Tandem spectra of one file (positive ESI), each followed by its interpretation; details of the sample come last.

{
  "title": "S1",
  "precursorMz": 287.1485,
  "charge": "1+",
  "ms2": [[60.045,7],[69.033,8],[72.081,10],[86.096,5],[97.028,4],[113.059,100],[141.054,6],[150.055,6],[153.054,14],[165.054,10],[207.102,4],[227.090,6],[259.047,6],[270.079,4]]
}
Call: Peaks explained: 153.054 C8H9O3+, 141.054 C7H9O3+, 113.059 C6H9O2+, 69.033 C4H5O+. Tentatively C=C(C)C(=O)OCCOCCOCCOC(=O)C(=C)C (C14H22O6, [M+H]+). Eluted at 145 s.
Candidates for C14H22O6 [M+H]+, with the chance of each: C=C(C)C(=O)OCCOCCOCCOC(=O)C(=C)C: 0.59; other: 0.41

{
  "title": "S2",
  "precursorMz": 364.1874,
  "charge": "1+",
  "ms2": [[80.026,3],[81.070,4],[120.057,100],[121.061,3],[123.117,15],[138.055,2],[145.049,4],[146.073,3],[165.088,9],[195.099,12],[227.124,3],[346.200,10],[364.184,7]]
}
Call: Fragment formulas: 123.117 C9H15+, 120.057 C5H11ClN+, 81.070 C6H9+. Ion C17H31ClNO5+, likely [M+H]+ of C17H30ClNO5; structure open. Eluted at 146 s.
Candidates for C17H30ClNO5 [M+H]+, with the chance of each: CC1(C)CC(OC(=O)CCC(=O)OCCO)CC(C)(C)N1CCCl (in silico): 0.18; other: 0.82

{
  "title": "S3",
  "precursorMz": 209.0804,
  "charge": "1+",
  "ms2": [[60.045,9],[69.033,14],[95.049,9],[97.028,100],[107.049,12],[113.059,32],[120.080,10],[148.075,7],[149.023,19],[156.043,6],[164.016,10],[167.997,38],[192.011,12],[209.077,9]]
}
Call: Fragments with one fitting formula: 113.059 C6H9O2+, 107.049 C7H7O+, 97.028 C5H5O2+, 95.049 C6H7O+, 69.033 C4H5O+, 60.045 C2H6NO+. Eluted at 146 s.

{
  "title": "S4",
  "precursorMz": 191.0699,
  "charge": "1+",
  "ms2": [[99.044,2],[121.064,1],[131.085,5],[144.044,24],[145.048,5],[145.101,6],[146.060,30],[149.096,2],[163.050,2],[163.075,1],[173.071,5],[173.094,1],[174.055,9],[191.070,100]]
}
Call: Composition C11H11O3+; not identified further. This scan alone may not settle the call. Eluted at 147 s.

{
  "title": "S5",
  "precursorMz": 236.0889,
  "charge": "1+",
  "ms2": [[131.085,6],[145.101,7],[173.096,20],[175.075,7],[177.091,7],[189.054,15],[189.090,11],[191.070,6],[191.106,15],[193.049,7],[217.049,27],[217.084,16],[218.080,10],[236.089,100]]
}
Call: Losses from the precursor: H2O to 218.080. Composition C10H15NNaO4+; not identified further. Another ion of the same compound would help confirm this. Eluted at 147 s.

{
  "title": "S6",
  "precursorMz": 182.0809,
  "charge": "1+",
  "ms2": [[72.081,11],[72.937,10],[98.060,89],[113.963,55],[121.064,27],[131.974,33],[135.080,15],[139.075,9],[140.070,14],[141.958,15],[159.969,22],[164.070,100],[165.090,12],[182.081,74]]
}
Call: Losses from the precursor: H2O to 164.070, C2H2O to 140.070. Fragments: 164.070 C9H10NO2+, 121.064 C8H9O+, 98.060 C5H8NO+. Ion C9H12NO3+, likely [M+H]+ of C9H11NO3; structure open. Eluted at 148 s.
Candidates for C9H11NO3 [M+H]+, with the chance of each: Styramate, NC(=O)OCC(O)c1ccccc1: 0.10; other: 0.90

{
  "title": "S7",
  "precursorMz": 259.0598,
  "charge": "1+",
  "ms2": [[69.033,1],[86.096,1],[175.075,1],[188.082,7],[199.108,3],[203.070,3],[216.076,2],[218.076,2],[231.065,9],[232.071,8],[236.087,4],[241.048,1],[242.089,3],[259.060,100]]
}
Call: Losses from the precursor: CO to 231.065. Fragments with one fitting formula: 69.033 C4H5O+. Eluted at 149 s.

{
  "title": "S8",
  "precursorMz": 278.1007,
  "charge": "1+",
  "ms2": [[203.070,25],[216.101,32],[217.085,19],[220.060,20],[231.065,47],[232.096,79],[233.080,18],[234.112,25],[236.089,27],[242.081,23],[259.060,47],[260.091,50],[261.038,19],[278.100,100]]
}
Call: Losses from the precursor: H2O to 260.091, CO2 to 234.112, CH2O2 to 232.096, C2H5NO2 to 203.070. Formula candidates: C14H16NO5+, score 0.86. Top candidate: [M+H]+ of C14H15NO5. If C14H16NO5+: fragments: 260.091 C14H14NO4+, 232.096 C13H14NO3+, 231.065 C13H11O4+, 216.101 C13H14NO2+. Eluted at 150 s.

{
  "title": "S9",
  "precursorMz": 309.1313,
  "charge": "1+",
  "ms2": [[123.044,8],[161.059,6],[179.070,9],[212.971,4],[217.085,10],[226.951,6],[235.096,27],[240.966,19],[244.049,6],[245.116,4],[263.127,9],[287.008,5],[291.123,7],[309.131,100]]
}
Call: Losses from the precursor: CH2O2 to 263.127, CH2O2 + H2O to 245.116. Fragments with one fitting formula: 123.044 C7H7O2+. Eluted at 151 s.

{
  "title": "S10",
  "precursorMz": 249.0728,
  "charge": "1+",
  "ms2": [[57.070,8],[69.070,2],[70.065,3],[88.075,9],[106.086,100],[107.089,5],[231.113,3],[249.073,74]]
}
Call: Best ion formula, uncertain: C11H14NaO5+. Another ion of the same compound would help confirm this. Much of the strong signal is not assigned to this ion. Eluted at 151 s.

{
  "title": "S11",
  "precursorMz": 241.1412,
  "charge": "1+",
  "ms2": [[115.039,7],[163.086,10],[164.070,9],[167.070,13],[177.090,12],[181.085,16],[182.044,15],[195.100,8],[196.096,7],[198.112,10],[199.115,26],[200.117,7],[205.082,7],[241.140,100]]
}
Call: Losses from the precursor: C2H6O to 195.100. Fragments with one fitting formula: 115.039 C5H7O3+. Eluted at 151 s.

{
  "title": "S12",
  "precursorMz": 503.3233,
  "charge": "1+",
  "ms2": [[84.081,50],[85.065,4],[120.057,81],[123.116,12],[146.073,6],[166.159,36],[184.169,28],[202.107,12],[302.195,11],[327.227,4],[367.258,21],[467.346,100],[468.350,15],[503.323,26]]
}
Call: Losses from the precursor: HCl to 467.346. Fragments with one fitting formula: 166.159 C11H20N+, 123.116 C9H15+, 84.081 C5H10N+. Eluted at 152 s.

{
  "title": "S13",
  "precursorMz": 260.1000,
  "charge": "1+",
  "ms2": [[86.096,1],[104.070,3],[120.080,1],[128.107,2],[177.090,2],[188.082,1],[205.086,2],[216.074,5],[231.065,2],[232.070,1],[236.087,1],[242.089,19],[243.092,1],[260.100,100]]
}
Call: Losses from the precursor: H2O to 242.089. Fragments with one fitting formula: 128.107 C7H14NO+, 120.080 C8H10N+, 104.070 C4H10NO2+. Formula candidates: C6H19N3O6P+, score 0.22; C11H15N3NaO3+, score 0.20. Eluted at 152 s.

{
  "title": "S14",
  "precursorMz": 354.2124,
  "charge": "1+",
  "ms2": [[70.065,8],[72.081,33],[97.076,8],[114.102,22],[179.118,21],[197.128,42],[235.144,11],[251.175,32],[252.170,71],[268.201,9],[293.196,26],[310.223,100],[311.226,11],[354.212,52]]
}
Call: Losses from the precursor: CO2 to 310.223. Fragments: 310.223 C15H28N5O2+, 252.170 C13H22N3O2+. Best ion formula, uncertain: C16H28N5O4+. Eluted at 152 s.

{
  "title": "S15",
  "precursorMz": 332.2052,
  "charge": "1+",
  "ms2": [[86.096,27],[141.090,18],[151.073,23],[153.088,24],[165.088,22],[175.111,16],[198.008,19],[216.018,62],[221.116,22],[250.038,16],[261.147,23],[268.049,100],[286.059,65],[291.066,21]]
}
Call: Best ion formula, uncertain: C16H30NO6+. This scan alone may not settle the call. Much of the strong signal is not assigned to this ion. Eluted at 152 s.

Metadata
Organism: Alternaria
Mass spectrometer: Q Exactive
Study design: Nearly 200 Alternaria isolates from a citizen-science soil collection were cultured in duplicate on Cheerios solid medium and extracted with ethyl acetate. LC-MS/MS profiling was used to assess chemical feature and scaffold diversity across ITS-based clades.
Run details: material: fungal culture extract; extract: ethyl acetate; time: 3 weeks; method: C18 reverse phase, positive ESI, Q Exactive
Title: Chemical and Genetic Fungal Diversity
Tags: LCMS, ALTERNARIA
Repository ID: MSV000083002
